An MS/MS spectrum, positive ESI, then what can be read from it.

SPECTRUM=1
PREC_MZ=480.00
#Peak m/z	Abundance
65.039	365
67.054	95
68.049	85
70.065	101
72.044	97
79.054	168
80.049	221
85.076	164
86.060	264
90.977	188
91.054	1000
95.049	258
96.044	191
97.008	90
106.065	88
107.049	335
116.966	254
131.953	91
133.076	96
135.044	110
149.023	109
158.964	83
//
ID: By mass alone: 133.076 C8H9N2+, 107.049 C7H7O+, 106.065 C7H8N+, 96.044 C5H6NO+, 95.049 C6H7O+, 91.054 C7H7+, 86.060 C4H8NO+, 85.076 C4H9N2+, 80.049 C5H6N+, 79.054 C6H7+, 72.044 C3H6NO+, 70.065 C4H8N+, 68.049 C4H6N+, 67.054 C5H7+, 65.039 C5H5+. No confident formula. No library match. tR 214 s.

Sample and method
Source given for the study: Water
Preparation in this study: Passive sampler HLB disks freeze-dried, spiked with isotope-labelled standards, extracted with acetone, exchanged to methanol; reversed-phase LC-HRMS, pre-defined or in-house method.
Material: river water passive sampler extract
Method: in-house method, reversed-phase LC-HRMS
Keywords: Network
